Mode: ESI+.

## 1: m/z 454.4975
300.325; 1.000 = C19H42NO+ | 452.516; 0.373 | 301.326; 0.201 | 282.315; 0.053 = C19H40N+
Result: Tentative composition C30H64NO+. Estimated probability 0.81. Retention 8.7 min.

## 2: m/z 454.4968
300.325; 1.000 = C19H42NO+ | 301.327; 0.212 | 452.516; 0.166 | 282.315; 0.061 = C19H40N+
Result: Tentative composition C30H64NO+. Estimated probability 0.81. Retention 8.8 min.

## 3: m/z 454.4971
300.326; 1.000 = C19H42NO+ | 452.518; 0.189 | 301.328; 0.153 | 282.316; 0.067 = C19H40N+
Result: Tentative composition C30H64NO+. Estimated probability 0.81. Retention 8.8 min.

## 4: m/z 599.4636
599.462; 1.000 = C36H64NaO5+ (precursor) | 319.224; 0.324 = C18H32NaO3+ | 320.227; 0.076 | 597.440; 0.049 | 317.211; 0.034 | 596.627; 0.028 | 301.216; 0.016 | 149.060; 0.015 = C9H9O2+
Result: Ion C36H64NaO5+, likely [M+Na]+ of C36H64O5; structure open. Estimated probability 0.71. Retention 8.8 min.

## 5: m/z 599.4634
599.464; 1.000 = C36H64NaO5+ (precursor) | 319.224; 0.924 = C18H32NaO3+ | 320.231; 0.096 | 124.089; 0.071
Result: Ion C36H64NaO5+, likely [M+Na]+ of C36H64O5; structure open. Estimated probability 0.73. Retention 8.9 min.

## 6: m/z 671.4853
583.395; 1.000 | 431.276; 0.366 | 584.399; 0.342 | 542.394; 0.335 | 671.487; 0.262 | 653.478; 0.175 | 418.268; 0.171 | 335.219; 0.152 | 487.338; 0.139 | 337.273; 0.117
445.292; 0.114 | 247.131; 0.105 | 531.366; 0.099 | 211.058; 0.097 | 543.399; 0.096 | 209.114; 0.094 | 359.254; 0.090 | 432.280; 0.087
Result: Losses from the precursor: H2O to 653.478. No formula scored well. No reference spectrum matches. Retention 8.9 min.

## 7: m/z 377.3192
252.186; 1.000 | 253.193; 0.868 | 251.179; 0.858 = C19H23+ | 183.118; 0.813 = C14H15+ | 225.165; 0.705 = C17H21+ | 157.101; 0.634 = C12H13+ | 211.149; 0.598 = C16H19+ | 197.132; 0.452 = C15H17+ | 199.150; 0.413 = C15H19+ | 155.088; 0.378
237.166; 0.375 | 195.117; 0.346 = C15H15+ | 213.163; 0.339 | 145.102; 0.306 = C11H13+ | 143.088; 0.294 | 377.315; 0.291 | 171.118; 0.283 = C13H15+ | 109.102; 0.246 = C8H13+
Result: Tentative composition C28H41+. Estimated probability 0.73. Retention 8.9 min.
Structure candidates, most likely first: 0.08 CC(C)C(C)C=CC(C)C1CC=C2C3=C(CCC21C)C1(C)CCC(O)CC1=CC3 as [M+H-H2O]+ | 0.07 CC(C)C(C)C=CC(C)C1CCC2C3=CC=C4C=CCCC4(C)C3=CCC21C as [M+H]+ | 0.85 something else

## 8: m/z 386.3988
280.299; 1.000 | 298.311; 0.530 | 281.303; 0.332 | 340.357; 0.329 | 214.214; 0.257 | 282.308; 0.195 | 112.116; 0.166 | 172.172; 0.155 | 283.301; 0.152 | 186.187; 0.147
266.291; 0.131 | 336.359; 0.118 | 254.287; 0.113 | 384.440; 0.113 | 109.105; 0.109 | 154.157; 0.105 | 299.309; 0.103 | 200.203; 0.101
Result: Tentative composition C24H52NO2+. Much of the strong signal is not assigned to this ion. Retention 9.0 min.

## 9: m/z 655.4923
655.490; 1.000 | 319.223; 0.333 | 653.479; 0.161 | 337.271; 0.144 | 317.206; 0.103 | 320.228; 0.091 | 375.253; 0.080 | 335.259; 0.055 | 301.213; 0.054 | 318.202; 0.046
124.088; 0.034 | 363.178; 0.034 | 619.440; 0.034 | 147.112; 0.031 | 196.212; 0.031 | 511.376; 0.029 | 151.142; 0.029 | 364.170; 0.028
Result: Tentative composition C39H68NaO6+. This scan alone may not settle the call. Retention 9.0 min.

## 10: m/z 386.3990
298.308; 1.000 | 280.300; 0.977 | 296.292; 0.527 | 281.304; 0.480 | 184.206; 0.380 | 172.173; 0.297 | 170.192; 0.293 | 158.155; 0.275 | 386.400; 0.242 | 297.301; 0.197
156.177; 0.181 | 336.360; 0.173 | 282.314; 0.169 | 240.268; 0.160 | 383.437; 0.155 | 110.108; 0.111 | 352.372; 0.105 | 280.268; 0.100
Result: Tentative composition C24H52NO2+. Retention 9.0 min.

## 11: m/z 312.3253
312.325; 1.000 = C20H42NO+ (precursor) | 294.316; 0.180 = C20H40N+ | 97.103; 0.043 | 295.318; 0.022 | 95.088; 0.019 | 210.220; 0.014 | 254.139; 0.014 | 280.298; 0.013 | 310.311; 0.012 | 107.090; 0.012
168.159; 0.010 | 155.055; 0.010 | 230.149; 0.009 | 228.226; 0.009 | 125.134; 0.009 = C9H17+ | 252.270; 0.009 = C17H34N+ | 270.290; 0.009 | 214.223; 0.007
Result: Composition C20H42NO+; not identified further. This scan alone may not settle the call. Estimated probability 0.93. Retention 9.0 min.

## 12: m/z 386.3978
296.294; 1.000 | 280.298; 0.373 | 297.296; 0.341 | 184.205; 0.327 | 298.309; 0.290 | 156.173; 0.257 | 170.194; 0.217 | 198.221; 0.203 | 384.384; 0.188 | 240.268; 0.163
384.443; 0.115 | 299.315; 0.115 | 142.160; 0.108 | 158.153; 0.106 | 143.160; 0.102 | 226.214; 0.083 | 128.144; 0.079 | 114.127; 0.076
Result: Tentative composition C24H52NO2+. This scan alone may not settle the call. Much of the strong signal is not assigned to this ion. Retention 9.0 min.

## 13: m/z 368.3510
282.315; 1.000 = C19H40N+ | 283.320; 0.192 | 326.340; 0.175 | 366.381; 0.060 | 327.336; 0.043 | 97.104; 0.042
Result: Tentative composition C23H46NO2+. This scan alone may not settle the call. Estimated probability 0.82. Retention 9.1 min.

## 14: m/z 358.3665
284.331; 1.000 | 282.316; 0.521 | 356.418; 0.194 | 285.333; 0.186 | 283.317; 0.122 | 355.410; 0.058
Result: Ranked ion formulas (unconfirmed): C22H48NO2+, score 0.25. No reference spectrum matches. Retention 9.1 min.

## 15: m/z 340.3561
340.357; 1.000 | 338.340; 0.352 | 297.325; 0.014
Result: Tentative composition C22H46NO+. This scan alone may not settle the call. Retention 9.2 min.

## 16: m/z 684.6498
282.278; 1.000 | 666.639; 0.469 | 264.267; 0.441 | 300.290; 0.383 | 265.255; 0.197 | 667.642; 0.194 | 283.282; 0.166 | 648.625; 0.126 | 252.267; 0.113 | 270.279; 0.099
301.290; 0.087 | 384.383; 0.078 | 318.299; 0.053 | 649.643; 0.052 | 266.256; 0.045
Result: Tentative composition C42H86NO5+. This scan alone may not settle the call. Retention 9.2 min.

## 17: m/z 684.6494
282.278; 1.000 = C18H36NO+ | 300.289; 0.452 = C18H38NO2+ | 264.268; 0.417 | 666.637; 0.348 = C42H84NO4+ | 265.253; 0.186 = C18H33O+ | 283.283; 0.174 | 648.625; 0.141 | 252.268; 0.121 = C17H34N+ | 667.641; 0.119 | 266.257; 0.076
301.293; 0.073 | 384.384; 0.054 = C24H50NO2+ | 318.299; 0.053 | 247.242; 0.042 = C18H31+
Result: A weak lead: Cer 42:0;O4, C42H85NO5, [M+H]+. Estimated probability 0.53. Retention 9.2 min.

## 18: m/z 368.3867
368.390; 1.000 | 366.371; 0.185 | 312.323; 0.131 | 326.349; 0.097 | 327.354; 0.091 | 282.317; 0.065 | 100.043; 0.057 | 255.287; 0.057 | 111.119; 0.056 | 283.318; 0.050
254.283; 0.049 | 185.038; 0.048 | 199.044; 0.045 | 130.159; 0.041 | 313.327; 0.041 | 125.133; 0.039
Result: Tentative composition C24H50NO+. This scan alone may not settle the call. Retention 9.2 min.

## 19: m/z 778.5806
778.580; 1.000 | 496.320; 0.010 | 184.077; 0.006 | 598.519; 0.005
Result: Composition C43H81NNaO9+; not identified further. Another ion of the same compound would help confirm this. Retention 9.3 min.

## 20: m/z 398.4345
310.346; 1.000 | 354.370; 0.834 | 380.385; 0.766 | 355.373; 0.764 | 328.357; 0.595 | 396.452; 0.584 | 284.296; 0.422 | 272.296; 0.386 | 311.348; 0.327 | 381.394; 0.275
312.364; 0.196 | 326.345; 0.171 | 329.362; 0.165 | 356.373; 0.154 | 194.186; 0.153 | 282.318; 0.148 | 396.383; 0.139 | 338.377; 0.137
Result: Tentative composition C26H56NO+. This scan alone may not settle the call. Retention 9.3 min.

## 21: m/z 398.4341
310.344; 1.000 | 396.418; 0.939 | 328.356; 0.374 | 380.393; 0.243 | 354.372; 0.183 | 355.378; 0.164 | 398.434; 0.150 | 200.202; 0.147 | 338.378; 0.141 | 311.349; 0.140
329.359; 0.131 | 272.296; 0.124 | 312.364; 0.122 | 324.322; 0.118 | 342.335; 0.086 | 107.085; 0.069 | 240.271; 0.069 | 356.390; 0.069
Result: Tentative composition C26H56NO+. This scan alone may not settle the call. Retention 9.3 min.

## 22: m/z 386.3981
300.326; 1.000 = C19H42NO+ | 284.331; 0.929 = C19H42N+ | 282.315; 0.739 = C19H40N+ | 301.329; 0.156 | 368.386; 0.146 | 283.319; 0.131 | 285.334; 0.120 | 338.375; 0.060
Result: Ion C24H52NO2+, likely [M+H]+ of C24H51NO2; structure open. Estimated probability 0.72. Retention 9.4 min.

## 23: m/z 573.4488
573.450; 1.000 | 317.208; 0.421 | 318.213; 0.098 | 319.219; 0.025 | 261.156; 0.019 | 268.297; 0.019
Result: Tentative composition C36H61O5+. This scan alone may not settle the call. Retention 9.4 min.

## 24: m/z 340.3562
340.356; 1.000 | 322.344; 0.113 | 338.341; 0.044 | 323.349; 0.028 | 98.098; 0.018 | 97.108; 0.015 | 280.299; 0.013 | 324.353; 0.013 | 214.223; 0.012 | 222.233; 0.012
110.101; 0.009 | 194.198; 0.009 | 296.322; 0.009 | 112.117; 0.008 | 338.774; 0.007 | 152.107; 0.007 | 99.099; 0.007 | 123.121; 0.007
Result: Tentative composition C22H46NO+. Retention 9.4 min.

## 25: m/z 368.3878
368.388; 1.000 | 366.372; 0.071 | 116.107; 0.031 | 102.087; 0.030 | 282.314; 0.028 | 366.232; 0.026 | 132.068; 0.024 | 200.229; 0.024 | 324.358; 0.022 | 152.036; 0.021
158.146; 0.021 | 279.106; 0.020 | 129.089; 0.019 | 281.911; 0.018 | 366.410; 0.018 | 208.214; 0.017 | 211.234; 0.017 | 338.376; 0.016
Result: Tentative composition C24H50NO+. Retention 9.4 min.

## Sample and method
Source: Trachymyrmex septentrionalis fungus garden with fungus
MS platform: maXis
Study design: Fungus gardens of the ant Trachymyrmex septentrionalis colonized with the fungal strain JKS1884 were deconstructed into many sub-samples and extracted for metabolomics. The design maps chemistry across fungus garden pieces, with ants, blanks and standards as controls.
This injection: extract: dichloromethane-methanol 2:1; strain: JKS1884; method: C18 reverse phase, ESI positive, maXis Q-TOF; material: fungus garden
Dataset: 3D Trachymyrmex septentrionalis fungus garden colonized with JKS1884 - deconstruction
